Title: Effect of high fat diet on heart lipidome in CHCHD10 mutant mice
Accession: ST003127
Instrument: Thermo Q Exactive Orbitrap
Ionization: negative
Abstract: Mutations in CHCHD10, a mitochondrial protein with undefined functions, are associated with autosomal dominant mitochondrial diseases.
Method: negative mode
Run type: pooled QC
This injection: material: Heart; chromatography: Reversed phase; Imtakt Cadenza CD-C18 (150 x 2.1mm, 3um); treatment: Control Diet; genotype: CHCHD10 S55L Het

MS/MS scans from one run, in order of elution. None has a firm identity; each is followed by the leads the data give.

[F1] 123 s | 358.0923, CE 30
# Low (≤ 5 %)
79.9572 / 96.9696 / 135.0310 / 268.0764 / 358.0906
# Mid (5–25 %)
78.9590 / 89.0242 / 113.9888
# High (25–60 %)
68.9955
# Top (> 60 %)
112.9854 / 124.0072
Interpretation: Best ion formula, uncertain: C11H22N2O7PS-. The selected precursor is its M+1 isotope peak. The spectrum may be mixed.

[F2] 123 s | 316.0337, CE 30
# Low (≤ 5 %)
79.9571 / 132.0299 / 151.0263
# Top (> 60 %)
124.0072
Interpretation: Ranked ion formulas (unconfirmed): C10H11N3O7P-, score 0.23. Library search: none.

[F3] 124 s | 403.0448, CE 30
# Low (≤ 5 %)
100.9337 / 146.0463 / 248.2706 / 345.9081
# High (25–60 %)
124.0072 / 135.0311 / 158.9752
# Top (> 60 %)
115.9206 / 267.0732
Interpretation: Likely inorganic or metal-containing ion. Confidence 0.80.

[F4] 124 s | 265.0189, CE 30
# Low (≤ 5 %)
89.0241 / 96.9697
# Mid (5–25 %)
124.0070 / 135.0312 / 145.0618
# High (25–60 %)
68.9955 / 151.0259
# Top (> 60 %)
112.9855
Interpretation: No confident formula. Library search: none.

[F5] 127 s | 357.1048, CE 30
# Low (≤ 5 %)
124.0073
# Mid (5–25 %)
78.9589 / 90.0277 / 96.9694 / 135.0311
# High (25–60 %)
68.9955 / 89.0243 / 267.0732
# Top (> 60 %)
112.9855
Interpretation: No confident formula. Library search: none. The spectrum may be mixed.

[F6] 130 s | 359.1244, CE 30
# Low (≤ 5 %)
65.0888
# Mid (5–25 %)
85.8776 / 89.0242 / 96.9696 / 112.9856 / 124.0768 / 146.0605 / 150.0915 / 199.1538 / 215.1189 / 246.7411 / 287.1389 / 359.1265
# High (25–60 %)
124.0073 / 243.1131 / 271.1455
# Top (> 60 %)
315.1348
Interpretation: Precursor loses CO2 to 315.1348. Ranked ion formulas (unconfirmed): C18H19N2O6-, score 0.78. If right, neutral C18H20N2O6, [M-H]-. If C18H19N2O6-: assigned ions: 315.1348 C17H19N2O4-, 287.1389 C16H19N2O3-, 271.1455 C16H19N2O2-, 243.1131 C14H15N2O2-, 215.1189 C13H15N2O-, 150.0915 C9H12NO-, 146.0605 C9H8NO-, 124.0768 C7H10NO-, 89.0242 C3H5O3-. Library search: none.

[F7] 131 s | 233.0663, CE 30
# Mid (5–25 %)
59.0497 [C3H7O-] / 78.9591 / 83.0135 [C4H3O2-] / 83.0500 [C5H7O-] / 85.0292 [C4H5O2-] / 89.0245 [C3H5O3-] / 103.0401 [C4H7O3-] / 111.0085 [C5H3O3-] / 115.9207 / 125.0358 / 129.0189 [C5H5O4-] / 135.0313 / 142.9982 [C5H3O5-]
# High (25–60 %)
57.0341 [C3H5O-] / 59.0134 [C2H3O2-] / 71.0136 [C3H3O2-] / 72.9928 [C2HO3-] / 96.9693 / 99.0087 [C4H3O3-] / 115.0036 [C4H3O4-] / 143.0461
# Top (> 60 %)
112.9879 [C4HO4-]
Interpretation: Likely formula C9H14O7 ([M-H]-, ion C9H13O7-). Confidence 0.89.

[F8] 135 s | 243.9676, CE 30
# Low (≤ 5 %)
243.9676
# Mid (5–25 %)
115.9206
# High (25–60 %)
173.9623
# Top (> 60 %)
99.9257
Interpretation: Likely inorganic or metal-containing ion. Confidence 0.80.

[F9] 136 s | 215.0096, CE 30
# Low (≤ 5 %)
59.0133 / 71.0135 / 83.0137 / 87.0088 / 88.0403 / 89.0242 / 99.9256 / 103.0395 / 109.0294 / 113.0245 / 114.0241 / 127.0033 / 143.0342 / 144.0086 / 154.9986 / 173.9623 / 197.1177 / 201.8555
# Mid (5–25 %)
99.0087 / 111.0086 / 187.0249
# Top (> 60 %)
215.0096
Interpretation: Best ion formula, uncertain: C10H3N2O4-. The spectrum may be mixed.

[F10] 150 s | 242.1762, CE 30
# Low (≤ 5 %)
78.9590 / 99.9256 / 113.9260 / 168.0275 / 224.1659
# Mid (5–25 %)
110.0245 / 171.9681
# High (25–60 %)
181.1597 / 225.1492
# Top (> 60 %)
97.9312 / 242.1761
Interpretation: Likely formula C13H25NO3 ([M-H]-, ion C13H24NO3-).

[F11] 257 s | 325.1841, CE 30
# Low (≤ 5 %)
60.8956 / 134.0387 / 152.1207 / 190.9482 / 211.9506
# Mid (5–25 %)
183.0123 [C8H7O3S-]
# Top (> 60 %)
325.1838 [precursor]
Interpretation: Likely formula C18H30O3S ([M-H]-, ion C18H29O3S-). Likely class: Benzene and substituted derivatives. Confidence 0.78.
Candidates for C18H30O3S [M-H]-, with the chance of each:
- 2-dodecylbenzenesulfonic acid, CCCCCCCCCCCCc1ccccc1S(=O)(=O)O 0.29
- 4-dodecan-3-ylbenzenesulfonic acid, CCCCCCCCCC(CC)c1ccc(S(=O)(=O)O)cc1 0.08
- Dodecylbenzenesulfonic acid, CCCCCCCCCCCCc1ccc(S(=O)(=O)O)cc1 0.04
- something else 0.59

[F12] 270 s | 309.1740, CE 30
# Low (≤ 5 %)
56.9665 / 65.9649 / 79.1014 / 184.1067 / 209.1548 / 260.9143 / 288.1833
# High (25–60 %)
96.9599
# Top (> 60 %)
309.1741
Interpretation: Ranked ion formulas (unconfirmed): C14H29O5S-, score 0.66. If right, neutral C14H30O5S, [M-H]-. If C14H29O5S-: assigned ions: 209.1548 C13H21O2-, 96.9599 HO4S-. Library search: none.

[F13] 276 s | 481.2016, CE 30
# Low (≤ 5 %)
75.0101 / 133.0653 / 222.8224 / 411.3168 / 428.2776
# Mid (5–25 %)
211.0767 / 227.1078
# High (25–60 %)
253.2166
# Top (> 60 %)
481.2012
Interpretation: Best ion formula, uncertain: C31H29O5-.

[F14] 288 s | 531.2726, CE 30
# Low (≤ 5 %)
101.0838
# Mid (5–25 %)
106.1394 / 129.9127 / 152.9960 [C3H6O5P-] / 259.2437 [C19H31-] / 315.2997 / 346.6685
# High (25–60 %)
531.2719 [precursor]
# Top (> 60 %)
303.2336 [C20H31O2-]
Interpretation: A weak lead: LPG 20:4, C26H45O9P, [M-H]-. Confidence 0.54.

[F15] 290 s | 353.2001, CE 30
# Low (≤ 5 %)
78.9286 / 80.0816 / 143.8699 / 258.9455 / 274.8138 / 350.7892
# Mid (5–25 %)
96.9599 [HO4S-]
# Top (> 60 %)
353.2000 [precursor]
Interpretation: Best ion formula, uncertain: C16H33O6S-. Confidence 0.79.

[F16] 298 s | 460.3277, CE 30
# Low (≤ 5 %)
51.1981 / 68.8654 / 70.8477 / 83.1533 / 108.3746 / 116.2697 / 278.9998 / 363.5794
# Mid (5–25 %)
91.8089
# High (25–60 %)
59.0134 [C2H3O2-]
# Top (> 60 %)
271.2278 [C16H31O3-]
Interpretation: Composition C24H46NO7-; not identified further. Confidence 0.97.

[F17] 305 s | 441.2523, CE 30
# Low (≤ 5 %)
113.0505 / 132.1737 / 195.9215 / 221.1969 / 355.3019
# Mid (5–25 %)
96.9598 [HO4S-]
# Top (> 60 %)
441.2526 [precursor]
Interpretation: Best ion formula, uncertain: C20H41O8S-. Confidence 0.55.
Candidates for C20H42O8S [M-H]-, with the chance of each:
- CCCCCCCCCCCCOCCOCCOCCOCCOS(=O)(=O)O 0.16
- 1,1-bis(2-ethoxyethoxy)dodecyl hydrogen sulfate, CCCCCCCCCCCC(OCCOCC)(OCCOCC)OS(=O)(=O)O 0.03
- something else 0.81

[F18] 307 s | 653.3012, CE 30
# Low (≤ 5 %)
70.8935
# Mid (5–25 %)
183.8605 / 215.2721 / 285.1260 [C14H22O4P-] / 400.0077 / 447.1341 [C19H29O8P2-]
# Top (> 60 %)
78.9589 [O3P-] / 653.3024 [precursor]
Interpretation: Best ion formula, uncertain: C33H51O9P2-. Confidence 0.64.

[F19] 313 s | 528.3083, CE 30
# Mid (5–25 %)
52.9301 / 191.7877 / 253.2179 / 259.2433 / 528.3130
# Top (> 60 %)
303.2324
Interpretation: Ranked ion formulas (unconfirmed): C27H47NO7P-, score 0.56. If right, neutral C27H48NO7P, [M-H]-. If C27H47NO7P-: main product ions: 303.2324 C20H31O2-, 259.2433 C19H31-, 253.2179 C16H29O2-. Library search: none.

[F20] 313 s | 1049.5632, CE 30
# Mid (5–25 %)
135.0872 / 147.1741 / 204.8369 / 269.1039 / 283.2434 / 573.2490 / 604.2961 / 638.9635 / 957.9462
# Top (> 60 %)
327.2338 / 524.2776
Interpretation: Best ion formula, uncertain: C54H87N2O14P2-.

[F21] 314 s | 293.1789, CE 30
# Low (≤ 5 %)
193.1595 / 220.1461 / 221.1544 [C14H21O2-] / 233.0095 / 236.1054
# High (25–60 %)
96.9599 [HO4S-]
# Top (> 60 %)
293.1791 [precursor]
Interpretation: Likely formula C14H30O4S ([M-H]-, ion C14H29O4S-). Confidence 0.78.
Candidates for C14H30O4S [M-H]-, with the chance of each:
- Myristyl sulfate, CCCCCCCCCCCCCCOS(=O)(=O)O 0.13
- sodium-tetradecyl-sulfate, CCCCC(CC)CCC(CC(C)C)OS(=O)(=O)O 0.13
- something else 0.74

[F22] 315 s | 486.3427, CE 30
# Low (≤ 5 %)
112.0806 / 210.2617 / 231.1253 / 311.7601 / 364.8263 / 433.9811
# High (25–60 %)
59.0135 [C2H3O2-]
# Top (> 60 %)
297.2432 [C18H33O3-]
Interpretation: Best ion formula, uncertain: C26H48NO7-. Confidence 0.72.
